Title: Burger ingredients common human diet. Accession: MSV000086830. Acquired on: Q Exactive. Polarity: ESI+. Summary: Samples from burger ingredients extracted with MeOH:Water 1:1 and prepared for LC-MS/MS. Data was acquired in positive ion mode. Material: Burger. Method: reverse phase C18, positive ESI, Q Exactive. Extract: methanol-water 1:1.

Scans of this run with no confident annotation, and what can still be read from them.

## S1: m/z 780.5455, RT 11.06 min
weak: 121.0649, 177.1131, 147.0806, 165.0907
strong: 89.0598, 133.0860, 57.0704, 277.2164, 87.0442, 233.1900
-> Ion C40H78NO13+, likely [M+NH4]+ of C40H74O13; structure open. Confidence 0.88.
Assigned peaks: 277.2164 C18H29O2+; 233.1900 C16H25O+; 177.1131 C8H17O4+; 165.0907 C10H13O2+; 147.0806 C10H11O+; 133.0860 C6H13O3+; 121.0649 C8H9O+; 89.0598 C4H9O2+; 87.0442 C4H7O2+; 57.0704 C4H9+
Chance of each structure for C40H74O13 [M+NH4]+: CCOCCOCCOCCOCCOCCOCCOCCOCCOCCOCCOCCOCCOc1ccc(C(C)(C)CC(C)(C)C)cc1 (in silico), p=16%; other, p=84%

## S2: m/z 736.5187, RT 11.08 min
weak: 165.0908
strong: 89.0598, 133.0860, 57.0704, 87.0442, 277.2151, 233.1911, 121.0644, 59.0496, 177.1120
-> Ion formula probably C38H74NO12+. Confidence 0.57.
Assigned peaks: 233.1911 C16H25O+; 177.1120 C8H17O4+; 165.0908 C10H13O2+; 133.0860 C6H13O3+; 121.0644 C8H9O+; 89.0598 C4H9O2+; 87.0442 C4H7O2+; 59.0496 C3H7O+; 57.0704 C4H9+
Chance of each structure for C38H70O12 [M+NH4]+: CCOCCOCCOCCOCCOCCOCCOCCOCCOCCOCCOCCOc1ccc(C(C)(C)CC(C)(C)C)cc1 (in silico), p=17%; other, p=83%

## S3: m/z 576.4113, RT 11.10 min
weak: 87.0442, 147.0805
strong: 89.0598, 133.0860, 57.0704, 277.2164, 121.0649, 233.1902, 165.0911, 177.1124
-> Tentatively Anapoe-X-114, CC(C)(C)CC(C)(C)c1ccc(OCCOCCOCCOCCOCCOCCOCCOCCO)cc1 (C30H54O9, [M+NH4]+). Confidence 0.54.
Assigned peaks: 277.2164 C18H29O2+; 233.1902 C16H25O+; 177.1124 C8H17O4+; 165.0911 C10H13O2+; 147.0805 C10H11O+; 133.0860 C6H13O3+; 121.0649 C8H9O+; 89.0598 C4H9O2+; 87.0442 C4H7O2+; 57.0704 C4H9+
Chance of each structure for C30H54O9 [M+NH4]+: Anapoe-X-114, CC(C)(C)CC(C)(C)c1ccc(OCCOCCOCCOCCOCCOCCOCCOCCO)cc1, p=54%; CCCCCCCCc1ccc(OCCOCCOCCOCCOCCOCCOCCOCCO)cc1, p=11%; other, p=35%

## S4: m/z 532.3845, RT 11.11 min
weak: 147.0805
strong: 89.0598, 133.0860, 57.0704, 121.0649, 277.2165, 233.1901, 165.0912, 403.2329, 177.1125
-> [M+NH4]+ of C28H50O8, probably CC(C)(C)CC(C)(C)c1ccc(OCCOCCOCCOCCOCCOCCOCCO)cc1. Likely class: Benzene and substituted derivatives. Confidence 0.77.
Assigned peaks: 403.2329 C20H35O8+ (piece *c1ccc(OCCOCCOCCOCCOCCOCCOCCO)cc1); 277.2165 C18H29O2+ (piece *CCOCCOc1ccc(C(C)(C)CC(C)(C)C)cc1); 233.1901 C16H25O+ (piece *CCOc1ccc(C(C)(C)CC(C)(C)C)cc1); 165.0912 C10H13O2+; 147.0805 C10H11O+; 121.0649 C8H9O+; 57.0704 C4H9+ (piece *C(C)(C)C)
Chance of each structure for C28H50O8 [M+NH4]+: CC(C)(C)CC(C)(C)c1ccc(OCCOCCOCCOCCOCCOCCOCCO)cc1, p=77%; other, p=23%

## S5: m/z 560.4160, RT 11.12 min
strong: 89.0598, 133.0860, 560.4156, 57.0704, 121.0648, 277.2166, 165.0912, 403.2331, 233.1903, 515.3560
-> Tentatively CCOCCOCCOCCOCCOCCOCCOCCOc1ccc(C(C)(C)CC(C)(C)C)cc1 (C30H54O8, [M+NH4]+). Likely class: Benzene and substituted derivatives. Confidence 0.55.
Assigned peaks: 560.4156 precursor; 403.2331 C20H35O8+; 277.2166 C18H29O2+; 233.1903 C16H25O+; 165.0912 C10H13O2+; 121.0648 C8H9O+; 57.0704 C4H9+
Chance of each structure for C30H54O8 [M+NH4]+: CCOCCOCCOCCOCCOCCOCCOCCOc1ccc(C(C)(C)CC(C)(C)C)cc1, p=55%; other, p=45%

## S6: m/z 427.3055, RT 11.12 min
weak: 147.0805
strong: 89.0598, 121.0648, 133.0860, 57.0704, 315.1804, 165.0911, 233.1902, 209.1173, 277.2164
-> [M+H]+ of C24H42O6, probably CC(C)(C)CC(C)(C)c1ccc(OCCOCCOCCOCCOCCO)cc1. Likely class: Benzene and substituted derivatives. Confidence 0.70.
Assigned peaks: 315.1804 C16H27O6+ (piece *c1ccc(OCCOCCOCCOCCOCCO)cc1); 277.2164 C18H29O2+ (piece *CCOCCOc1ccc(C(C)(C)CC(C)(C)C)cc1); 233.1902 C16H25O+ (piece *CCOc1ccc(C(C)(C)CC(C)(C)C)cc1); 209.1173 C12H17O3+; 165.0911 C10H13O2+; 147.0805 C10H11O+; 121.0648 C8H9O+; 57.0704 C4H9+ (piece *C(C)(C)C)
Chance of each structure for C24H42O6 [M+H]+: CC(C)(C)CC(C)(C)c1ccc(OCCOCCOCCOCCOCCO)cc1, p=70%; other, p=30%

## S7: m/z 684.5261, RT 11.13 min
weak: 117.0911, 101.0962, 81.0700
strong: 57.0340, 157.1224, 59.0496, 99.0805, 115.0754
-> Ion C35H74NO11+, likely [M+NH4]+ of C35H70O11; structure open. Confidence 0.90.
Assigned peaks: 157.1224 C9H17O2+; 117.0911 C6H13O2+; 115.0754 C6H11O2+; 101.0962 C6H13O+; 99.0805 C6H11O+; 81.0700 C6H9+; 59.0496 C3H7O+; 57.0340 C3H5O+

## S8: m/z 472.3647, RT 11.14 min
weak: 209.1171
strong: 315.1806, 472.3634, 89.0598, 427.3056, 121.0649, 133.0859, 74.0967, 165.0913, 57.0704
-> Ion formula probably C26H50NO6+. Confidence 0.59.
Assigned peaks: 472.3634 precursor; 427.3056 C24H43O6+; 315.1806 C16H27O6+; 209.1171 C12H17O3+; 165.0913 C10H13O2+; 121.0649 C8H9O+; 57.0704 C4H9+

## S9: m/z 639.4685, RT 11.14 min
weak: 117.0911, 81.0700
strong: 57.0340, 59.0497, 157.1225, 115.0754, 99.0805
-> Ion formula probably C33H67O11+. Likely class: Organooxygen compounds. Confidence 0.66.
Assigned peaks: 157.1225 C9H17O2+; 117.0911 C6H13O2+; 115.0754 C6H11O2+; 99.0805 C6H11O+; 81.0700 C6H9+; 59.0497 C3H7O+; 57.0340 C3H5O+
Chance of each structure: PPG (11), CC(O)COC(C)COC(C)COC(C)COC(C)COC(C)COC(C)COC(C)COC(C)COC(C)COC(C)CO as [M+H-H2O]+, p=8%; C=CCOCC(C)OCC(C)OCC(C)OCC(C)OCC(C)OCC(C)OCC(C)OCC(C)OCC(C)OCC(C)O as [M+H]+ (in silico), p=6%; C=CCOC(C)COC(C)COC(C)COC(C)COC(C)COC(C)COC(C)COC(C)COC(C)COC(C)CO as [M+H]+ (in silico), p=6%; other, p=80%

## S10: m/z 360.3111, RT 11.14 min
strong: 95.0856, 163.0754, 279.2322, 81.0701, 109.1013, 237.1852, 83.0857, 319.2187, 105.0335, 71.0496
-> Ion formula probably C20H42NO4+. Confidence 0.59.
Assigned peaks: 279.2322 C18H31O2+; 109.1013 C8H13+; 105.0335 C7H5O+; 95.0856 C7H11+; 83.0857 C6H11+; 81.0701 C6H9+; 71.0496 C4H7O+

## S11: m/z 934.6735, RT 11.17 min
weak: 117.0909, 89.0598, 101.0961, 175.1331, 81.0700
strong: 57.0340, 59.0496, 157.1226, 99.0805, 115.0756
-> By mass alone: 157.1226 C9H17O2+, 117.0909 C6H13O2+, 115.0756 C6H11O2+, 101.0961 C6H13O+, 99.0805 C6H11O+, 89.0598 C4H9O2+, 81.0700 C6H9+, 59.0496 C3H7O+, 57.0340 C3H5O+. No confident formula. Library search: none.

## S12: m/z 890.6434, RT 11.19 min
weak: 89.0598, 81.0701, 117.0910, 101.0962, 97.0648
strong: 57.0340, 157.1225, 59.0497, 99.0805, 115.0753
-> By mass alone: 157.1225 C9H17O2+, 117.0910 C6H13O2+, 115.0753 C6H11O2+, 101.0962 C6H13O+, 99.0805 C6H11O+, 89.0598 C4H9O2+, 81.0701 C6H9+, 59.0497 C3H7O+, 57.0340 C3H5O+. No confident formula. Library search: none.

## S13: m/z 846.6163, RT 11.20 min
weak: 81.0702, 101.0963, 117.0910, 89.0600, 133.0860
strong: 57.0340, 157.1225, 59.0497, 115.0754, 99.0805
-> Ion C42H88NO15+, likely [M+NH4]+ of C42H84O15; structure open. Likely class: Organooxygen compounds. Confidence 0.73.
Assigned peaks: 157.1225 C9H17O2+; 133.0860 C6H13O3+; 117.0910 C6H13O2+; 115.0754 C6H11O2+; 101.0963 C6H13O+; 99.0805 C6H11O+; 89.0600 C4H9O2+; 81.0702 C6H9+; 59.0497 C3H7O+; 57.0340 C3H5O+
Chance of each structure for C42H84O15 [M+NH4]+: CC(O)COC(C)COC(C)COC(C)COC(C)COC(C)COC(C)COC(C)COC(C)COC(C)COC(C)COC(C)COC(C)COCC1CO1 (in silico), p=7%; CC(CO)OCC(C)OCC(C)OCC(C)OCC(C)OCC(C)OCC(C)OCC(C)OCC(C)OCC(C)OCC(C)OCC(C)OCC(C)OCC1CO1 (in silico), p=6%; other, p=87%

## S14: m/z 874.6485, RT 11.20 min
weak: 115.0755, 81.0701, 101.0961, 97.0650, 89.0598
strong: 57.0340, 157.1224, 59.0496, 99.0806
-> By mass alone: 157.1224 C9H17O2+, 115.0755 C6H11O2+, 99.0806 C6H11O+, 81.0701 C6H9+, 59.0496 C3H7O+, 57.0340 C3H5O+. No confident formula. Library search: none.

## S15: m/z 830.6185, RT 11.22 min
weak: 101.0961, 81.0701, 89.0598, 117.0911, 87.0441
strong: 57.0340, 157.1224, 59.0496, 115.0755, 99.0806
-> Ion formula probably C42H88NO14+. Confidence 0.56.
Assigned peaks: 157.1224 C9H17O2+; 117.0911 C6H13O2+; 115.0755 C6H11O2+; 101.0961 C6H13O+; 99.0806 C6H11O+; 89.0598 C4H9O2+; 87.0441 C4H7O2+; 81.0701 C6H9+; 59.0496 C3H7O+; 57.0340 C3H5O+
Chance of each structure for C42H84O14 [M+NH4]+: C=CCOCC(C)OCC(C)OCC(C)OCC(C)OCC(C)OCC(C)OCC(C)OCC(C)OCC(C)OCC(C)OCC(C)OCC(C)OCC(C)O (in silico), p=8%; C=CCOC(C)COC(C)COC(C)COC(C)COC(C)COC(C)COC(C)COC(C)COC(C)COC(C)COC(C)COC(C)COC(C)CO (in silico), p=5%; other, p=87%

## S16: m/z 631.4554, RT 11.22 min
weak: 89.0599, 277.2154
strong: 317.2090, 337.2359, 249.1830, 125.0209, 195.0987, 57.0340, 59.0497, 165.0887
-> By mass alone: 89.0599 C4H9O2+, 59.0497 C3H7O+, 57.0340 C3H5O+. Tentative formulas, best first: C36H64NaO7+ 0.10. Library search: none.

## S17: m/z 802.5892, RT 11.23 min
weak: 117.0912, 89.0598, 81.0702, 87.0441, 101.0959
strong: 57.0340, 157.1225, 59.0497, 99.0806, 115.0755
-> Ion formula probably C40H84NO14+. Confidence 0.67.
Assigned peaks: 157.1225 C9H17O2+; 117.0912 C6H13O2+; 115.0755 C6H11O2+; 101.0959 C6H13O+; 99.0806 C6H11O+; 89.0598 C4H9O2+; 87.0441 C4H7O2+; 81.0702 C6H9+; 59.0497 C3H7O+; 57.0340 C3H5O+

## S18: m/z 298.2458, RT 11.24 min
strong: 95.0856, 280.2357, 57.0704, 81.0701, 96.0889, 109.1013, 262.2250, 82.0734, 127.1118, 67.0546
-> Ion formula C18H33O3+; adduct and structure open. The selected precursor is its M+1 isotope peak. Confidence 0.96.

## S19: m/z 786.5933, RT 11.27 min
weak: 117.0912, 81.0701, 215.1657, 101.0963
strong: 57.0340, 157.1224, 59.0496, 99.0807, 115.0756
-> By mass alone: 157.1224 C9H17O2+, 117.0912 C6H13O2+, 115.0756 C6H11O2+, 99.0807 C6H11O+, 81.0701 C6H9+, 59.0496 C3H7O+, 57.0340 C3H5O+. No confident formula. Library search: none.

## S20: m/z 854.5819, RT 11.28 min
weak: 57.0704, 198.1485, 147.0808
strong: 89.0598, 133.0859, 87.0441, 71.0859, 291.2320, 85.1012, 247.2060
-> Tentatively CCCCCCCCCc1ccc(OCCOCCOCCOCCOCCOCCOCCOCCOCCOCCOCCOCCOCCOCCO)cc1 or a related isomer (C43H80O15, [M+NH4]+). Confidence 0.52.
Assigned peaks: 291.2320 C19H31O2+; 247.2060 C17H27O+; 198.1485 C11H20NO2+; 147.0808 C10H11O+; 133.0859 C6H13O3+; 89.0598 C4H9O2+; 87.0441 C4H7O2+; 85.1012 C6H13+; 71.0859 C5H11+; 57.0704 C4H9+
Chance of each structure for C43H80O15 [M+NH4]+: CCCCCCCCCc1ccc(OCCOCCOCCOCCOCCOCCOCCOCCOCCOCCOCCOCCOCCOCCO)cc1, p=33%; CCC(C)CCC(CC)c1ccc(OCCOCCOCCOCCOCCOCCOCCOCCOCCOCCOCCOCCOCCOCCO)cc1, p=6%; CCCCCCC(C)(C)c1ccc(OCCOCCOCCOCCOCCOCCOCCOCCOCCOCCOCCOCCOCCOCCO)cc1, p=4%; other, p=57%

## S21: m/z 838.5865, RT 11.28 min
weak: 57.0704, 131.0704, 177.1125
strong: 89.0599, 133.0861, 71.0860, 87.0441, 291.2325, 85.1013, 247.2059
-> Ion formula probably C43H84NO14+. Confidence 0.68.
Assigned peaks: 291.2325 C19H31O2+; 247.2059 C17H27O+; 177.1125 C8H17O4+; 133.0861 C6H13O3+; 131.0704 C6H11O3+; 89.0599 C4H9O2+; 87.0441 C4H7O2+; 85.1013 C6H13+; 71.0860 C5H11+; 57.0704 C4H9+

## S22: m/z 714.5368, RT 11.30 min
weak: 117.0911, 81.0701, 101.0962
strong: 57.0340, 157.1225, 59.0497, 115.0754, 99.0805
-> Ion formula probably C36H76NO12+. Confidence 0.57.
Assigned peaks: 157.1225 C9H17O2+; 117.0911 C6H13O2+; 115.0754 C6H11O2+; 101.0962 C6H13O+; 99.0805 C6H11O+; 81.0701 C6H9+; 59.0497 C3H7O+; 57.0340 C3H5O+
Chance of each structure for C36H72O12 [M+NH4]+: C=CCOCC(C)OCC(C)OCC(C)OCC(C)OCC(C)OCC(C)OCC(C)OCC(C)OCC(C)OCC(C)OCC(C)O (in silico), p=14%; other, p=86%

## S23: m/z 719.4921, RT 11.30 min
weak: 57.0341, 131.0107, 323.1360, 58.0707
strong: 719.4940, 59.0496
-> Ion formula probably C36H72NaO12+. Another ion of the same compound would help confirm this. Confidence 0.72.
Assigned peaks: 719.4940 precursor; 59.0496 C3H7O+; 57.0341 C3H5O+

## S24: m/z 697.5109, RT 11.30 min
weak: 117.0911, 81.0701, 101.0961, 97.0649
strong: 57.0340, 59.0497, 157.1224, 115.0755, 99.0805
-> Ion formula probably C36H73O12+. Confidence 0.73.
Assigned peaks: 157.1224 C9H17O2+; 117.0911 C6H13O2+; 115.0755 C6H11O2+; 101.0961 C6H13O+; 99.0805 C6H11O+; 97.0649 C6H9O+; 81.0701 C6H9+; 59.0497 C3H7O+; 57.0340 C3H5O+
Chance of each structure: PPG (12), CC(O)COC(C)COC(C)COC(C)COC(C)COC(C)COC(C)COC(C)COC(C)COC(C)COC(C)COC(C)CO as [M+H-H2O]+, p=11%; C=CCOCC(C)OCC(C)OCC(C)OCC(C)OCC(C)OCC(C)OCC(C)OCC(C)OCC(C)OCC(C)OCC(C)O as [M+H]+ (in silico), p=6%; C=CCOC(C)COC(C)COC(C)COC(C)COC(C)COC(C)COC(C)COC(C)COC(C)COC(C)COC(C)CO as [M+H]+ (in silico), p=5%; C=CCOCC(C)OCC(C)OCC(C)OCC(C)OCC(C)O as [2M+H]+, p=5%; other, p=73%

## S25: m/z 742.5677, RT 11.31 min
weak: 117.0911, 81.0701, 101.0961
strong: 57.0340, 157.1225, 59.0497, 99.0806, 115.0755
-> Ion formula probably C38H80NO12+. Confidence 0.68.
Assigned peaks: 157.1225 C9H17O2+; 117.0911 C6H13O2+; 115.0755 C6H11O2+; 101.0961 C6H13O+; 99.0806 C6H11O+; 81.0701 C6H9+; 59.0497 C3H7O+; 57.0340 C3H5O+
Chance of each structure for C38H76O12 [M+NH4]+: C=CCOC(C)COC(C)COC(C)COC(C)COC(C)COC(C)COC(C)COC(C)COC(C)COC(C)COC(C)COCC (in silico), p=14%; other, p=86%

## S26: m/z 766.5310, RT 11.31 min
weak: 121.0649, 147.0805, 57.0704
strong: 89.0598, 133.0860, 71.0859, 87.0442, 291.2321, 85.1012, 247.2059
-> Tentatively CCCCCCCCCc1ccc(OCCOCCOCCOCCOCCOCCOCCOCCOCCOCCOCCOCCO)cc1 or a related isomer (C39H72O13, [M+NH4]+). Likely class: Phenol ethers. Confidence 0.53.
Assigned peaks: 291.2321 C19H31O2+; 247.2059 C17H27O+; 147.0805 C10H11O+; 133.0860 C6H13O3+; 121.0649 C8H9O+; 89.0598 C4H9O2+; 87.0442 C4H7O2+; 85.1012 C6H13+; 71.0859 C5H11+; 57.0704 C4H9+
Chance of each structure for C39H72O13 [M+NH4]+: CCCCCCCCCc1ccc(OCCOCCOCCOCCOCCOCCOCCOCCOCCOCCOCCOCCO)cc1, p=34%; CCCCCCC(C)(C)c1ccc(OCCOCCOCCOCCOCCOCCOCCOCCOCCOCCOCCOCCO)cc1, p=10%; CCC(C)CCC(CC)c1ccc(OCCOCCOCCOCCOCCOCCOCCOCCOCCOCCOCCOCCO)cc1, p=6%; CCCCC(CCCC)c1ccc(OCCOCCOCCOCCOCCOCCOCCOCCOCCOCCOCCOCCO)cc1, p=3%; other, p=47%

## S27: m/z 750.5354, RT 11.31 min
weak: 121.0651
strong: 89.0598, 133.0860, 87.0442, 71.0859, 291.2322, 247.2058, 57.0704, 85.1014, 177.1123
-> Ion formula probably C39H76NO12+. Confidence 0.64.
Assigned peaks: 291.2322 C19H31O2+; 247.2058 C17H27O+; 177.1123 C8H17O4+; 133.0860 C6H13O3+; 121.0651 C8H9O+; 89.0598 C4H9O2+; 87.0442 C4H7O2+; 85.1014 C6H13+; 71.0859 C5H11+; 57.0704 C4H9+
Chance of each structure for C39H72O12 [M+NH4]+: CCCCCCCCCc1ccc(OCCOCCOCCOCCOCCOCCOCCOCCOCCOCCOCCOCC)cc1, p=13%; other, p=87%

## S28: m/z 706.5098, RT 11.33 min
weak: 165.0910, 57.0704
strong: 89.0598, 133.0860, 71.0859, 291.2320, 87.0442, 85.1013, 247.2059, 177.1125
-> Tentatively CCCCCCCCCc1ccc(OCCOCCOCCOCCOCCOCCOCCOCCOCCOCCOCC)cc1 or a related isomer (C37H68O11, [M+NH4]+). Confidence 0.52.
Assigned peaks: 291.2320 C19H31O2+; 247.2059 C17H27O+; 165.0910 C10H13O2+; 87.0442 C4H7O2+; 85.1013 C6H13+; 71.0859 C5H11+; 57.0704 C4H9+
Chance of each structure for C37H68O11 [M+NH4]+: CCCCCCCCCc1ccc(OCCOCCOCCOCCOCCOCCOCCOCCOCCOCCOCC)cc1, p=23%; CCCCCCCCCCCc1ccc(OCCOCCOCCOCCOCCOCCOCCOCCOCCOCCO)cc1 (in silico), p=4%; other, p=73%

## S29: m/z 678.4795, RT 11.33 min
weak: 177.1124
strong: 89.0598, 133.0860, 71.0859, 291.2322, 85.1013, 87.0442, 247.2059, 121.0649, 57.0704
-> Tentatively CCCCCCCCCc1ccc(OCCOCCOCCOCCOCCOCCOCCOCCOCCOCCO)cc1 or a related isomer (C35H64O11, [M+NH4]+). Likely class: Phenol ethers. Confidence 0.52.
Assigned peaks: 291.2322 C19H31O2+; 247.2059 C17H27O+; 177.1124 C8H17O4+; 133.0860 C6H13O3+; 121.0649 C8H9O+; 89.0598 C4H9O2+; 87.0442 C4H7O2+; 85.1013 C6H13+; 71.0859 C5H11+; 57.0704 C4H9+
Chance of each structure for C35H64O11 [M+NH4]+: CCCCCCCCCc1ccc(OCCOCCOCCOCCOCCOCCOCCOCCOCCOCCO)cc1, p=18%; CCCCCCC(C)(C)c1ccc(OCCOCCOCCOCCOCCOCCOCCOCCOCCOCCO)cc1, p=14%; CC(C)CC(C)CC(C)c1ccc(OCCOCCOCCOCCOCCOCCOCCOCCOCCOCCO)cc1, p=6%; other, p=62%

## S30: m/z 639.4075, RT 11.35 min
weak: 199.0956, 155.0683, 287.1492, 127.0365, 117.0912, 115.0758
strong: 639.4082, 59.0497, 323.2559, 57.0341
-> Tentatively Nonoxynol-9, CCCCCCCCCc1ccc(OCCOCCOCCOCCOCCOCCOCCOCCOCCO)cc1 (C33H60O10, [M+Na]+). Another ion of the same compound would help confirm this. Confidence 0.50.
Assigned peaks: 639.4082 precursor; 323.2559 C18H36NaO3+; 287.1492 C14H23O6+; 155.0683 C6H12NaO3+; 127.0365 C4H8NaO3+; 117.0912 C6H13O2+; 115.0758 C6H11O2+; 59.0497 C3H7O+; 57.0341 C3H5O+

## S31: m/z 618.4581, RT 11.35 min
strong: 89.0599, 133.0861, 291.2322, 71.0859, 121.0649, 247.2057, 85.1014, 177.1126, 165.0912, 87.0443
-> Ion formula probably C33H64NO9+. Confidence 0.60.
Assigned peaks: 291.2322 C19H31O2+; 247.2057 C17H27O+; 165.0912 C10H13O2+; 121.0649 C8H9O+; 87.0443 C4H7O2+; 85.1014 C6H13+; 71.0859 C5H11+

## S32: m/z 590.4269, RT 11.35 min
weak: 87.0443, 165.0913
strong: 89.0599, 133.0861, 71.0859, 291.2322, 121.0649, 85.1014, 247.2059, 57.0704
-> Tentatively CCCCCCCCCc1ccc(OCCOCCOCCOCCOCCOCCOCCOCCO)cc1 or a related isomer (C31H56O9, [M+NH4]+). Likely class: Phenol ethers. Confidence 0.52.
Assigned peaks: 291.2322 C19H31O2+; 247.2059 C17H27O+; 165.0913 C10H13O2+; 121.0649 C8H9O+; 87.0443 C4H7O2+; 85.1014 C6H13+; 71.0859 C5H11+; 57.0704 C4H9+
Chance of each structure for C31H56O9 [M+NH4]+: CCCCCCCCCc1ccc(OCCOCCOCCOCCOCCOCCOCCOCCO)cc1, p=30%; CCCCCCC(C)(C)c1ccc(OCCOCCOCCOCCOCCOCCOCCOCCO)cc1, p=20%; other, p=50%

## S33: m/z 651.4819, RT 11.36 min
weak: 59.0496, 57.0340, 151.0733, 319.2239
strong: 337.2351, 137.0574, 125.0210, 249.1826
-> Ion formula probably C36H68NaO8+. A better scan would help confirm this. Confidence 0.71.
Assigned peaks: 337.2351 C18H34NaO4+; 319.2239 C18H32NaO3+; 249.1826 C14H26NaO2+; 151.0733 C7H12NaO2+; 137.0574 C6H10NaO2+; 125.0210 C4H6NaO3+; 59.0496 C3H7O+; 57.0340 C3H5O+

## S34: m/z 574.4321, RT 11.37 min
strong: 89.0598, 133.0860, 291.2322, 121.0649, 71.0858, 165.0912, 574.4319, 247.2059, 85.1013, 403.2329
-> Tentatively CCCCCCCCCc1ccc(OCCOCCOCCOCCOCCOCCOCCOCC)cc1 or a related isomer (C31H56O8, [M+NH4]+). Confidence 0.51.
Assigned peaks: 574.4319 precursor; 403.2329 C20H35O8+; 291.2322 C19H31O2+; 247.2059 C17H27O+; 165.0912 C10H13O2+; 121.0649 C8H9O+; 85.1013 C6H13+; 71.0858 C5H11+
